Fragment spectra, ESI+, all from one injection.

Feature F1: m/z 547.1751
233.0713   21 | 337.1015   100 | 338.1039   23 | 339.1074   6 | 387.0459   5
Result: Formula candidates: C22H31N2O14+ 0.16. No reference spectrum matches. Eluted at 6.0 min.

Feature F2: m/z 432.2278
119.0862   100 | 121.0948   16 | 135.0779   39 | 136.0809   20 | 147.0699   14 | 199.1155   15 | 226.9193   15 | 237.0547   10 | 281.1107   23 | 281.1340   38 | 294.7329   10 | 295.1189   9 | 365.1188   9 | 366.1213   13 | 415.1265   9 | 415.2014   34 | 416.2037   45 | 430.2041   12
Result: Mass differences fit NH3 to 415.2014. Formula candidates: C23H34N3O3S+ 0.37. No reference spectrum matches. Eluted at 5.2 min.

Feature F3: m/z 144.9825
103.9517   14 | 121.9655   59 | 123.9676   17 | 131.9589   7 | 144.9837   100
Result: The ion is C5H2N2NaS+. A better scan would help confirm this. Eluted at 5.4 min.

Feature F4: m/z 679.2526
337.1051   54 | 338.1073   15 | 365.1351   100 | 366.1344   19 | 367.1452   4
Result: Best ion formula, uncertain: C38H40NaO10+. This ion alone may not settle the call. Estimated probability 0.61. Eluted at 5.5 min.

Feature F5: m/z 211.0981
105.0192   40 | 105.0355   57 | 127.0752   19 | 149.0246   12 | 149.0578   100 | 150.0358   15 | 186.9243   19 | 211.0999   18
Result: [M+H]+ of C11H14O4, probably 2-(2-Hydroxyethoxy)ethyl benzoate, O=C(OCCOCCO)c1ccccc1. Likely class: Benzene and substituted derivatives. A better scan would help confirm this. Estimated probability 0.71. Eluted at 5.9 min.
Ranked candidates for C11H14O4 [M+H]+: 2-(2-Hydroxyethoxy)ethyl benzoate, O=C(OCCOCCO)c1ccccc1 0.71 | other 0.29

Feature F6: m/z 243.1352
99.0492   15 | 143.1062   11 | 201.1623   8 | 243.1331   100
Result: The ion is C14H20NaO2+. This ion alone may not settle the call. Eluted at 5.7 min.

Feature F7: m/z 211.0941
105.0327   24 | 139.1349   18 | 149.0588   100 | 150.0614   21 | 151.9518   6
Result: [M+H]+ of C11H14O4, probably 2-(2-Hydroxyethoxy)ethyl benzoate, O=C(OCCOCCO)c1ccccc1. Likely class: Benzene and substituted derivatives. A better scan would help confirm this. Estimated probability 0.72. Eluted at 6.4 min.
Ranked candidates for C11H14O4 [M+H]+: 2-(2-Hydroxyethoxy)ethyl benzoate, O=C(OCCOCCO)c1ccccc1 0.72 | other 0.28

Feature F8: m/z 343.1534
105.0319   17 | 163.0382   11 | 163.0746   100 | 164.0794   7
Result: [M+H]+ of C20H22O5; best candidate, uncertain: Di(propylene glycol) dibenzoate, CC(COCC(C)OC(=O)c1ccccc1)OC(=O)c1ccccc1. Likely class: Benzene and substituted derivatives. Estimated probability 0.61. Eluted at 5.9 min.
Ranked candidates for C20H22O5 [M+H]+: Di(propylene glycol) dibenzoate, CC(COCC(C)OC(=O)c1ccccc1)OC(=O)c1ccccc1 0.61 | 2-(2-benzoyloxypropoxy)propyl benzoate, CC(COC(=O)c1ccccc1)OCC(C)OC(=O)c1ccccc1 0.11 | 3-(3-benzoyloxypropoxy)propyl benzoate, O=C(OCCCOCCCOC(=O)c1ccccc1)c1ccccc1 0.10 | 2-(1-benzoyloxypropan-2-yloxy)propyl benzoate, CC(COC(=O)c1ccccc1)OC(C)COC(=O)c1ccccc1 0.09 | other 0.09

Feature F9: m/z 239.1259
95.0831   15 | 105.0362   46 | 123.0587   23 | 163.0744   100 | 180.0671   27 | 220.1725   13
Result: The ion is C13H19O4+. A better scan would help confirm this. Eluted at 6.6 min.

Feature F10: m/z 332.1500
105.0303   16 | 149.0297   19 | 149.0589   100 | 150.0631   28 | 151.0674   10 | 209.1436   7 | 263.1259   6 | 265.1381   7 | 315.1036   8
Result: The ion is C18H22NO5+. A better scan would help confirm this. Estimated probability 0.96. Eluted at 6.9 min.
Ranked candidates for C18H18O5 [M+NH4]+: Diethylene glycol dibenzoate, O=C(OCCOCCOC(=O)c1ccccc1)c1ccccc1 0.30 | other 0.70

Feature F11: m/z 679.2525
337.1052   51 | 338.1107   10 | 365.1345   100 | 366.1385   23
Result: Formula candidates: C40H39O10+ 0.33; C33H43O15+ 0.19. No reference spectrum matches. Eluted at 6.6 min.

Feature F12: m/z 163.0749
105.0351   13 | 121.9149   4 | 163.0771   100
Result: The ion is C10H11O2+. A better scan would help confirm this. Estimated probability 0.98. Eluted at 6.9 min.
Ranked candidates for C10H10O2 [M+H]+: Benzoylacetone, CC(=O)CC(=O)c1ccccc1 0.37 | Allyl benzoate, C=CCOC(=O)c1ccccc1 0.16 | other 0.47

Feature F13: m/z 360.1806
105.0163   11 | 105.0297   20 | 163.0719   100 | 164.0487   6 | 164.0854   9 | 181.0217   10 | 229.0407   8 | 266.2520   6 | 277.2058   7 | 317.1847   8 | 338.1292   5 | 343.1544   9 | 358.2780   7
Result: Best ion formula, uncertain: C20H26NO5+. Some main peaks are unassigned, so the spectrum may be mixed. Eluted at 5.5 min.

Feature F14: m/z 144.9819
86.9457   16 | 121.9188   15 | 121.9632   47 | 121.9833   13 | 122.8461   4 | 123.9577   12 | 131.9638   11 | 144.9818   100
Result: Best ion formula, uncertain: C5H2N2NaS+. A better scan would help confirm this. Eluted at 6.0 min.

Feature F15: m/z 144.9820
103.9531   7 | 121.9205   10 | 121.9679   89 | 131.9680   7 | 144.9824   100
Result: Probably not a sample metabolite as such: chromium adduct ion, CrC2H7NO3+. Estimated probability 0.86. Eluted at 6.5 min.

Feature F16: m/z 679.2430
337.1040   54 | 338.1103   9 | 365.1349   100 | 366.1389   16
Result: Formula candidates: C29H43O18+ 0.34. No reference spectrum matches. Eluted at 6.6 min.

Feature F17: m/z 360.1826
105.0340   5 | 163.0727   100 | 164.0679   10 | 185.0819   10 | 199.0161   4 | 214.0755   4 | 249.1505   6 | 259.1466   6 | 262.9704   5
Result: The ion is C20H26NO5+. A better scan would help confirm this. Some main peaks are unassigned, so the spectrum may be mixed. Eluted at 6.3 min.

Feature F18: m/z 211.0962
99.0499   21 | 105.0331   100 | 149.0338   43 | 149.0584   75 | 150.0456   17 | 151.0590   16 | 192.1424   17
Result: [M+H]+ of C11H14O4, probably 2-(2-Hydroxyethoxy)ethyl benzoate, O=C(OCCOCCO)c1ccccc1. A better scan would help confirm this. Estimated probability 0.71. Eluted at 5.3 min.
Ranked candidates for C11H14O4 [M+H]+: 2-(2-Hydroxyethoxy)ethyl benzoate, O=C(OCCOCCO)c1ccccc1 0.71 | other 0.29

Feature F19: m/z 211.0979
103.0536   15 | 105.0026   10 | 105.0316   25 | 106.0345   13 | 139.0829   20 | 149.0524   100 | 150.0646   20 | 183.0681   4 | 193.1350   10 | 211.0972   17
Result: Best ion formula, uncertain: C11H15O4+. A better scan would help confirm this. Some main peaks are unassigned, so the spectrum may be mixed. Eluted at 6.4 min.

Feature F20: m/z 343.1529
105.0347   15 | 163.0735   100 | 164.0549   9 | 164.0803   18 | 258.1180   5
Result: [M+H]+ of C20H22O5; best candidate, uncertain: Di(propylene glycol) dibenzoate, CC(COCC(C)OC(=O)c1ccccc1)OC(=O)c1ccccc1. A better scan would help confirm this. Estimated probability 0.53. Eluted at 6.4 min.
Ranked candidates for C20H22O5 [M+H]+: Di(propylene glycol) dibenzoate, CC(COCC(C)OC(=O)c1ccccc1)OC(=O)c1ccccc1 0.53 | 2-(2-benzoyloxypropoxy)propyl benzoate, CC(COC(=O)c1ccccc1)OCC(C)OC(=O)c1ccccc1 0.04 | other 0.43

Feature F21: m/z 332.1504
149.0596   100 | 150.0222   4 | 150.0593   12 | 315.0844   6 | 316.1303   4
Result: The ion is C18H22NO5+. A better scan would help confirm this. Estimated probability 0.96. Eluted at 5.3 min.
Ranked candidates for C18H18O5 [M+NH4]+: Diethylene glycol dibenzoate, O=C(OCCOCCOC(=O)c1ccccc1)c1ccccc1 0.30 | other 0.70

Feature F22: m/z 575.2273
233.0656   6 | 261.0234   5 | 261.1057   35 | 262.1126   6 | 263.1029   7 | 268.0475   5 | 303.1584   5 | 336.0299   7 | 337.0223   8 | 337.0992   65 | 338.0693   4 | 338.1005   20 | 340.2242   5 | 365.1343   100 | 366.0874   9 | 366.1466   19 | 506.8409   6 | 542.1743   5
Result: Likely formula C31H36O9 ([M+Na]+, ion C31H36NaO9+). Eluted at 5.1 min.

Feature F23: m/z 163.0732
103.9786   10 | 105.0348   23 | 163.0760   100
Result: The ion is C10H11O2+. A better scan would help confirm this. Estimated probability 0.93. Eluted at 5.3 min.
Ranked candidates: Benzoylacetone, CC(=O)CC(=O)c1ccccc1 as [M+H]+ 0.24 | Allyl benzoate, C=CCOC(=O)c1ccccc1 as [M+H]+ 0.16 | 3-hydroxypropyl benzoate, O=C(OCCCO)c1ccccc1 as [M+H-H2O]+ 0.04 | other 0.56

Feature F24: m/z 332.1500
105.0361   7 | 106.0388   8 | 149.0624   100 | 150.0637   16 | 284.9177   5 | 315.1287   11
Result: The ion is C18H22NO5+. A better scan would help confirm this. Some main peaks are unassigned, so the spectrum may be mixed. Eluted at 6.4 min.

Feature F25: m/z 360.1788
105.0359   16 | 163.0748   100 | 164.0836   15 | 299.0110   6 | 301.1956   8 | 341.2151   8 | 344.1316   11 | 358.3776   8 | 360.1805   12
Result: [M+NH4]+ of C20H22O5; a weak lead is Di(propylene glycol) dibenzoate, CC(COCC(C)OC(=O)c1ccccc1)OC(=O)c1ccccc1 or something close to it. A better scan would help confirm this. Estimated probability 0.60. Eluted at 6.9 min.
Ranked candidates for C20H22O5 [M+NH4]+: Di(propylene glycol) dibenzoate, CC(COCC(C)OC(=O)c1ccccc1)OC(=O)c1ccccc1 0.26 | 2-(2-benzoyloxypropoxy)propyl benzoate, CC(COC(=O)c1ccccc1)OCC(C)OC(=O)c1ccccc1 0.09 | 2-(1-benzoyloxypropan-2-yloxy)propyl benzoate, CC(COC(=O)c1ccccc1)OC(C)COC(=O)c1ccccc1 0.08 | 3-(3-benzoyloxypropoxy)propyl benzoate, O=C(OCCCOCCCOC(=O)c1ccccc1)c1ccccc1 0.06 | other 0.51

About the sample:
MS platform: maXis
Study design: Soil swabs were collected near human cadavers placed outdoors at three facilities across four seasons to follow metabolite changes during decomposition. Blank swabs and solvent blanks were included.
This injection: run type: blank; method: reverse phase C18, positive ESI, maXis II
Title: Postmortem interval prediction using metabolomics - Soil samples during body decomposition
